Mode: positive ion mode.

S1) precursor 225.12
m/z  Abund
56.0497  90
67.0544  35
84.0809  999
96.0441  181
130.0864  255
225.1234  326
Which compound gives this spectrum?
By mass alone: 130.0864 C6H12NO2+, 84.0809 C5H10N+, 56.0497 C3H6N+. Formula: undetermined. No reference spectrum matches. RT 713 s.

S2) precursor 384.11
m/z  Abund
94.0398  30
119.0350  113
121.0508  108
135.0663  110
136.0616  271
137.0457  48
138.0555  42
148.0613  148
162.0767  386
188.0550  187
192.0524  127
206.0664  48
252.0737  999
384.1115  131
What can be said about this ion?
By mass alone: 136.0616 C5H6N5+, 135.0663 C6H7N4+, 121.0508 C5H5N4+, 119.0350 C5H3N4+. Formula: undetermined. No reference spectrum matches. RT 715 s.

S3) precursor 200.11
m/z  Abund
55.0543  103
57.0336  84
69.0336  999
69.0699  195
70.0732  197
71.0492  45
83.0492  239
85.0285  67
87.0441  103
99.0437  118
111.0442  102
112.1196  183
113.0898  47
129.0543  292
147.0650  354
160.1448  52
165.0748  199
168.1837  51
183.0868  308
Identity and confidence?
By mass alone: 83.0492 C5H7O+, 69.0699 C5H9+, 69.0336 C4H5O+, 57.0336 C3H5O+, 55.0543 C4H7+. Formula: undetermined. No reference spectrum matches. RT 712 s.

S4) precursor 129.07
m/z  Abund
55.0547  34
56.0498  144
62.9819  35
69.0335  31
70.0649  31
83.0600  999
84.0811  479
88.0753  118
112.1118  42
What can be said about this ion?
Formula: undetermined. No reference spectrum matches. RT 714 s.

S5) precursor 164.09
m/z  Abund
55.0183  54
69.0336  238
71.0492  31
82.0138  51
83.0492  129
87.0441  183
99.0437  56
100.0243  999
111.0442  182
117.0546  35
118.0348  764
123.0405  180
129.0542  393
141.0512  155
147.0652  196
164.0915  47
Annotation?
By mass alone: 147.0652 C6H11O4+, 87.0441 C4H7O2+. Formula: undetermined. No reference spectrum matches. RT 714 s.

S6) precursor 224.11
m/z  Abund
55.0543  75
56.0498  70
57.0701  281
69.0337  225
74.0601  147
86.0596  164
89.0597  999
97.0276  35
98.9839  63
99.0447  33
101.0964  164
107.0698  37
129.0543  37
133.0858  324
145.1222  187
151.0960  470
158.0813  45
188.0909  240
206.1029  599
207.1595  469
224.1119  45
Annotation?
By mass alone: 86.0596 C4H8NO+, 74.0601 C3H8NO+, 69.0337 C4H5O+, 57.0701 C4H9+, 56.0498 C3H6N+, 55.0543 C4H7+. Formula: undetermined. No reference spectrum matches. RT 715 s.

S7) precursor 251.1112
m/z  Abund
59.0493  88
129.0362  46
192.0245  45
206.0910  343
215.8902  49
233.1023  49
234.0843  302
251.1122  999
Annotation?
By mass alone: 59.0493 C3H7O+. Formula: undetermined. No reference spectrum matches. RT 713 s.

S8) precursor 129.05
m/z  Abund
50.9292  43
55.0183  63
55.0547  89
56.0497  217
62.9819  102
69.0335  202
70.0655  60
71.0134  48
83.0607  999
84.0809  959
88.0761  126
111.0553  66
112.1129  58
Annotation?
By mass alone: 83.0607 C4H7N2+, 70.0655 C4H8N+, 56.0497 C3H6N+, 55.0547 C4H7+. Formula: undetermined. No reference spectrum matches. RT 713 s.

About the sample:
Organism or sample type: Homo sapiens
Instrument: Q Exactive
Study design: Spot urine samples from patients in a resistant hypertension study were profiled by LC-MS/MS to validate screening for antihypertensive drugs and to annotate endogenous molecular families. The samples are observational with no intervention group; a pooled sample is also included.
Run details: material: urine; smoking: NonSmoker; clinical group: resistant hypertension patients; extract: chloroform/methanol/water (1:3:1); method: pHILIC, Q Exactive, positive mode MS/MS
Title: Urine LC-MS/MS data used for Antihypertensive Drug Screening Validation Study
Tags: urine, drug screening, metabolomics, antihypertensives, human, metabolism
